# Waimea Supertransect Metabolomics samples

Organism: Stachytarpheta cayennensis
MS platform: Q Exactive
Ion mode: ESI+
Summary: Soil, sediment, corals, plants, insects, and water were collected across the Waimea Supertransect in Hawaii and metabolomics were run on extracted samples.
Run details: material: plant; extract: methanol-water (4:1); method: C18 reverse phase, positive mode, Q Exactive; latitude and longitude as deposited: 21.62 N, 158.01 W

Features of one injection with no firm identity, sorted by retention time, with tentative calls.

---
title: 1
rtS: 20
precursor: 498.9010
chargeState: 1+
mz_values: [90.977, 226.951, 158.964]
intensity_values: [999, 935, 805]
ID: Likely salt cluster ion: C7H3O10F6Na6+. Confidence 0.96.

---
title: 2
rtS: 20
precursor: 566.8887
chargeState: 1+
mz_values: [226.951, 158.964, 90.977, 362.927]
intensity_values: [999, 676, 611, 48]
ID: Likely inorganic or metal-containing ion. Confidence 0.80.

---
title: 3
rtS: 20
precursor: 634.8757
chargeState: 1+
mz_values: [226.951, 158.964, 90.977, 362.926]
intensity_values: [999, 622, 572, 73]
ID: Likely inorganic or metal-containing ion. Confidence 0.80.

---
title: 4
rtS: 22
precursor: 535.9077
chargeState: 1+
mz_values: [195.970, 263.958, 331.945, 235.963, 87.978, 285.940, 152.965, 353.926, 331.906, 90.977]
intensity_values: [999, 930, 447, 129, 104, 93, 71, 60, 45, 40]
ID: Likely inorganic or metal-containing ion. Confidence 0.80.

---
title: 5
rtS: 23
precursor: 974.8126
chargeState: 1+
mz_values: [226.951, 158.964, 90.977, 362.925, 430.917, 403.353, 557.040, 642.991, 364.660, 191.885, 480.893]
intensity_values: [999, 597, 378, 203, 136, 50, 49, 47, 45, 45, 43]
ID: Likely salt cluster ion: C14H10O24F6Na13+. Confidence 0.88.

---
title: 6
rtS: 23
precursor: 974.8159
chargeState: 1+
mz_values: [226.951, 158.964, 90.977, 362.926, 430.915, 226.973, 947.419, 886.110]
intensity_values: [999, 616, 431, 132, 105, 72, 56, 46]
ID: Likely salt cluster ion: C14H10O24F6Na13+. Confidence 0.88.

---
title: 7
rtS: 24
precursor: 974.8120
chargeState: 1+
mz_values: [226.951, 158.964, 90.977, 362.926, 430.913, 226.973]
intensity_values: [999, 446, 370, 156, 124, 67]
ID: Likely salt cluster ion: C14H10O24F6Na13+. Confidence 0.88.

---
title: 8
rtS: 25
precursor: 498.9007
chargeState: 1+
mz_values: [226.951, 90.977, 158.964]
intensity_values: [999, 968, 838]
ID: Likely salt cluster ion: C7H3O10F6Na6+. Confidence 0.96.

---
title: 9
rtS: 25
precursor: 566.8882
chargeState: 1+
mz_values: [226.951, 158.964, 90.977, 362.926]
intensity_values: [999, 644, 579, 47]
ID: Likely inorganic or metal-containing ion. Confidence 0.80.

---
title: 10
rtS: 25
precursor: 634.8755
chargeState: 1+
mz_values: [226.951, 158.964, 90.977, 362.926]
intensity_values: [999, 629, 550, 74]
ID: Likely inorganic or metal-containing ion. Confidence 0.80.

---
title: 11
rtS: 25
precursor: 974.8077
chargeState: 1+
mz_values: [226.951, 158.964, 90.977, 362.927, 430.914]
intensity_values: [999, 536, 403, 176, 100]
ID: Likely salt cluster ion: C14H10O24F6Na13+. Confidence 0.88.

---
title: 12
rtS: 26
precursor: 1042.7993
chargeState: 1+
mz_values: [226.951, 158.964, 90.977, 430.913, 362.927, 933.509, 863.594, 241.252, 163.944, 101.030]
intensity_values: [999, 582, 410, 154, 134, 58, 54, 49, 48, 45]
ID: Likely salt cluster ion: C15H11O26F6Na14+. Confidence 0.90.

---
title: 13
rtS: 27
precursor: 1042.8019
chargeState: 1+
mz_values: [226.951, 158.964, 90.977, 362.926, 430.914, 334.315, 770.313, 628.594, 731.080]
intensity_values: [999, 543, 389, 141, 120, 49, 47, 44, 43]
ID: Likely salt cluster ion: C15H11O26F6Na14+. Confidence 0.90.

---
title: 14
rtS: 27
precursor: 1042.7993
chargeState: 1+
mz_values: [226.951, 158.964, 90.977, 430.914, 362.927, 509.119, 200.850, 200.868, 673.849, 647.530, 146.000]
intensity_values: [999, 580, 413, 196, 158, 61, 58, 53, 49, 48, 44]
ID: Likely salt cluster ion: C15H11O26F6Na14+. Confidence 0.90.

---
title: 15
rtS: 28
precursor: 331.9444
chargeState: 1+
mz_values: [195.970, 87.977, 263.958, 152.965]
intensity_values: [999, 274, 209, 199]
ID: Likely inorganic or metal-containing ion. Confidence 0.80.

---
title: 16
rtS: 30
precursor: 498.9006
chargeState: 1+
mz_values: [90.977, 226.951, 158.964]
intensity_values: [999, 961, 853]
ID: Likely salt cluster ion: C7H3O10F6Na6+. Confidence 0.96.

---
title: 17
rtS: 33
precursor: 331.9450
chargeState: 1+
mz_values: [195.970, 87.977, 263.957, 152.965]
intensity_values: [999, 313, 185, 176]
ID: Likely inorganic or metal-containing ion. Confidence 0.80.

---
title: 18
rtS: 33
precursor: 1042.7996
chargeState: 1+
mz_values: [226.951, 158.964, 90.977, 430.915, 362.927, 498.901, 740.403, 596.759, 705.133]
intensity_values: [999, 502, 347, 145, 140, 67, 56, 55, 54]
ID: Likely salt cluster ion: C15H11O26F6Na14+. Confidence 0.90.

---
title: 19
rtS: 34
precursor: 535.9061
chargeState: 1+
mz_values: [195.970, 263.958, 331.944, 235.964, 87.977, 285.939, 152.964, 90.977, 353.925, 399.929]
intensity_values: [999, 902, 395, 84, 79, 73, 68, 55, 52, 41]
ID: Likely inorganic or metal-containing ion. Confidence 0.80.

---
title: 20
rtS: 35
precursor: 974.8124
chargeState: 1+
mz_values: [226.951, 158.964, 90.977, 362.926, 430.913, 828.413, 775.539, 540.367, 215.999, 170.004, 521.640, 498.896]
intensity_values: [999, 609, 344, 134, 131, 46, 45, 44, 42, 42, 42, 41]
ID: Likely salt cluster ion: C14H10O24F6Na13+. Confidence 0.88.

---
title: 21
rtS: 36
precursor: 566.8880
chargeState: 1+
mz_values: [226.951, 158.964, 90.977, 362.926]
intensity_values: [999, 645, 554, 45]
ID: Likely inorganic or metal-containing ion. Confidence 0.80.

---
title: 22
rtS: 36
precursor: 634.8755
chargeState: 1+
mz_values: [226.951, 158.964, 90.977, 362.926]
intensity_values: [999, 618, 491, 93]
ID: Likely inorganic or metal-containing ion. Confidence 0.80.

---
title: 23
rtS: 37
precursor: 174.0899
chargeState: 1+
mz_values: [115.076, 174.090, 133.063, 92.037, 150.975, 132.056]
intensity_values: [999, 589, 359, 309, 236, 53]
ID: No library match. Formula: undetermined.

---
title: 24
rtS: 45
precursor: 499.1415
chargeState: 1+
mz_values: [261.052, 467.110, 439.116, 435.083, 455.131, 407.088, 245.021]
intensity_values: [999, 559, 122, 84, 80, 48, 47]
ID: Tentative composition C20H28NaO13+. This ion alone may not settle the call. Confidence 0.65.

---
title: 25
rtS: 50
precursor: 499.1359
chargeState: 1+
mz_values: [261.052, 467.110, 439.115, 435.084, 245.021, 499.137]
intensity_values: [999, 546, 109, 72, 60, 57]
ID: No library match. Ranked ion formulas (unconfirmed): C27H24NaO8+, score 0.60. If right, neutral C27H24O8, [M+Na]+. If C27H24NaO8+: peaks explained: 467.110 C26H20NaO7+, 439.115 C25H20NaO6+, 261.052 C15H10NaO3+. Precursor loses CH4O to 467.110, C2H4O2 to 439.115.

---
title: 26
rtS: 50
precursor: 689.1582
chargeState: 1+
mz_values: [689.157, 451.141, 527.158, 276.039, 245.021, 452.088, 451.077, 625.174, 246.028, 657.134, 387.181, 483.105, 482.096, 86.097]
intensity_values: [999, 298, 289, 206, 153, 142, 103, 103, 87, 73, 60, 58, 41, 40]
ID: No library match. Formula: undetermined. Precursor loses CH4O to 657.134.

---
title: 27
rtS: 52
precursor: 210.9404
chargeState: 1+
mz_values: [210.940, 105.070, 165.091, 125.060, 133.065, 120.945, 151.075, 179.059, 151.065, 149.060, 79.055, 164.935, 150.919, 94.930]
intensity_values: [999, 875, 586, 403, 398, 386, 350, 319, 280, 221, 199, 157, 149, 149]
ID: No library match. Formula: undetermined. Precursor loses CH2O2 to 164.935, C2H4O2 to 150.919.

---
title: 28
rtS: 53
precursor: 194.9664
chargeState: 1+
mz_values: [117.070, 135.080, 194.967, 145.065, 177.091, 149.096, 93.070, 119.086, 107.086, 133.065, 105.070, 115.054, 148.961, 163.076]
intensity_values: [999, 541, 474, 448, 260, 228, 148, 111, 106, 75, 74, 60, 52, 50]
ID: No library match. Formula: undetermined.

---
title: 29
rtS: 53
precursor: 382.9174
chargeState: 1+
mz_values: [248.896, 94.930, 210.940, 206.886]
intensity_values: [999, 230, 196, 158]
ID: Likely inorganic or metal-containing ion. Confidence 0.80.
